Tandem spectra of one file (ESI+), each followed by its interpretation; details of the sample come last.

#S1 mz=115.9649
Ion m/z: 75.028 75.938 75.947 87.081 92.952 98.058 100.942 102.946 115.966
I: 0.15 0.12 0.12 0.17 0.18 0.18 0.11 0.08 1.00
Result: Likely inorganic or metal-containing ion. This scan alone may not settle the call. Retention 734 s.

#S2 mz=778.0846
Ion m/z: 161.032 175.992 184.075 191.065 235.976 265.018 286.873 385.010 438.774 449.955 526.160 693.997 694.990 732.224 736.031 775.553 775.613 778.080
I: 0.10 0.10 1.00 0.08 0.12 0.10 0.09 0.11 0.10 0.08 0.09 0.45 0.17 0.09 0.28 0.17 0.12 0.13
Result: No confident formula. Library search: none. Retention 734 s.

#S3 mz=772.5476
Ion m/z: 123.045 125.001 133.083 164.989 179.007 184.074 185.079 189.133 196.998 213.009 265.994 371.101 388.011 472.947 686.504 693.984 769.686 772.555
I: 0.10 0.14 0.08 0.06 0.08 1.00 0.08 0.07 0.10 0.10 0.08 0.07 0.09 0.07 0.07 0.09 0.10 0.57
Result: Tentatively the lipid PC 34:3;O (C42H78NO9P, [M+H]+). Retention 736 s.
Assigned peaks: 123.045 C7H7O2+; 125.001 C2H6O4P+; 184.074 C5H15NO4P+; 772.555 C42H79NO9P+ (precursor)

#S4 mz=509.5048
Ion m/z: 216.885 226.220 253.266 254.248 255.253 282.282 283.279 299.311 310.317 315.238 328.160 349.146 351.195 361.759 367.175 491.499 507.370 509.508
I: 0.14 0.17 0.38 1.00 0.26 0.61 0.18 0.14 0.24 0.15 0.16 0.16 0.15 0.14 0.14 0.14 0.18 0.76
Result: Ion formula probably C32H65N2O2+. Retention 736 s.

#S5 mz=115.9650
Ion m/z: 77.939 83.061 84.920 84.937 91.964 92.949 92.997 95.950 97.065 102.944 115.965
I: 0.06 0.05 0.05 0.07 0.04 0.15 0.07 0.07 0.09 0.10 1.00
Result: Likely inorganic or metal-containing ion. Retention 737 s.

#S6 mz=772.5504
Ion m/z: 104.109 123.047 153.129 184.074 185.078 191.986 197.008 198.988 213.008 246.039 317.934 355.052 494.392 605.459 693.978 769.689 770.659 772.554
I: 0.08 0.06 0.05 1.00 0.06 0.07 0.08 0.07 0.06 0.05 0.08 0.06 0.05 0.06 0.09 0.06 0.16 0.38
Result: Likely the lipid PC 34:3;O (C42H78NO9P, [M+H]+). Retention 737 s.
Assigned peaks: 153.129 C10H17O+; 184.074 C5H15NO4P+; 197.008 C8H5O6+; 246.039 C5H13NO8P+; 772.554 C42H79NO9P+ (precursor)

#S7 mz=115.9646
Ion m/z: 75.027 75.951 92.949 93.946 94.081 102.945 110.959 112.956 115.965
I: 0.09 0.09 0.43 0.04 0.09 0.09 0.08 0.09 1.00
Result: Likely inorganic or metal-containing ion. Retention 738 s.

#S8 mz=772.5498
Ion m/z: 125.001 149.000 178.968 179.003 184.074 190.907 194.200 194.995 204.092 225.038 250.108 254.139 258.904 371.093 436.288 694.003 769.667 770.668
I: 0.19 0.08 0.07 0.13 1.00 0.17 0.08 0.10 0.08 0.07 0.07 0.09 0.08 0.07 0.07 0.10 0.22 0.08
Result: C42H79NO9P+; most likely C42H78NO9P as [M+H]+. No structure assigned. Class: Glycerophospholipids. Retention 739 s.
Assigned peaks: 125.001 C2H6O4P+; 149.000 C4H6O4P+; 184.074 C5H15NO4P+; 250.108 C13H16NO4+; 254.139 C13H20NO4+

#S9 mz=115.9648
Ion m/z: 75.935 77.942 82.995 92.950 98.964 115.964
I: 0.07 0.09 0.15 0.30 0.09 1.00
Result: Likely inorganic or metal-containing ion. Retention 740 s.

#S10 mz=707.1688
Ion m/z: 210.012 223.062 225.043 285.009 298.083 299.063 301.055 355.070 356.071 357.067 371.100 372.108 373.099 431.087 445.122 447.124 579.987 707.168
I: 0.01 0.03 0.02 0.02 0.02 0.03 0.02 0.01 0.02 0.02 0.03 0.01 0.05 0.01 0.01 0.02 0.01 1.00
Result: No confident formula. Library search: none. Retention 742 s.

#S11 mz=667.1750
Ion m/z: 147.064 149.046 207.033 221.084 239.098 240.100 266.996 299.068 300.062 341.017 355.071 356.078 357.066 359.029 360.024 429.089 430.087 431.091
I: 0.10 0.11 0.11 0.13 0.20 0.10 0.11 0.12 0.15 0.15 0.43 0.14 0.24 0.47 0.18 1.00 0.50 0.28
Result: Likely siloxane background ion. Retention 743 s.

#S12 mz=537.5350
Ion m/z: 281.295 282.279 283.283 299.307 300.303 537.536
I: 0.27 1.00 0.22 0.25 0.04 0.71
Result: Ion formula probably C34H69N2O2+. This scan alone may not settle the call. Retention 744 s.
Assigned peaks: 282.279 C18H36NO+; 299.307 C18H39N2O+; 537.536 C34H69N2O2+ (precursor)
Chance of each structure for C34H68N2O2 [M+H]+: N-[2-(hexadecanoylamino)ethyl]hexadecanamide, CCCCCCCCCCCCCCCC(=O)NCCNC(=O)CCCCCCCCCCCCCCC 0.13; 2-hexyl-N-[2-(2-hexyldecanoylamino)ethyl]decanamide, CCCCCCCCC(CCCCCC)C(=O)NCCNC(=O)C(CCCCCC)CCCCCCCC 0.04; something else 0.83

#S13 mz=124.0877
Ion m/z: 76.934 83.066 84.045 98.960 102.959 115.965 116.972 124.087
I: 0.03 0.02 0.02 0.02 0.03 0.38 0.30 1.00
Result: Ion formula probably C6H10N3+. Retention 746 s.

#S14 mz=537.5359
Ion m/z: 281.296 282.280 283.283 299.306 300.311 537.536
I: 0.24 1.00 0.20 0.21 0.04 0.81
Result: [M+H]+ of C34H68N2O2; a weak lead is N-[2-(hexadecanoylamino)ethyl]hexadecanamide, CCCCCCCCCCCCCCCC(=O)NCCNC(=O)CCCCCCCCCCCCCCC or something close to it. Class: Fatty Acyls. Retention 747 s.
Assigned peaks: 281.296 C18H37N2+; 282.280 C18H36NO+; 299.306 C18H39N2O+; 537.536 C34H69N2O2+ (precursor)
Chance of each structure for C34H68N2O2 [M+H]+: N-[2-(hexadecanoylamino)ethyl]hexadecanamide, CCCCCCCCCCCCCCCC(=O)NCCNC(=O)CCCCCCCCCCCCCCC 0.68; something else 0.32

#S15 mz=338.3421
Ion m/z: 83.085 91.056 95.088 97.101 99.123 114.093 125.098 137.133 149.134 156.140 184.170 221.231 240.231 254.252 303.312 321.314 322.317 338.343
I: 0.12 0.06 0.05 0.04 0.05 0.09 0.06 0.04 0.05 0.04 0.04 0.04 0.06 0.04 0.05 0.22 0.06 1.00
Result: Ion formula C22H44NO+; adduct and structure open. Retention 747 s.

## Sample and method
Organism: Mus musculus
Mass spectrometer: maXis 4G
Run details: material: peripheral blood plasma; setting: germ-free; extract: methanol; dose: undiluted
Project: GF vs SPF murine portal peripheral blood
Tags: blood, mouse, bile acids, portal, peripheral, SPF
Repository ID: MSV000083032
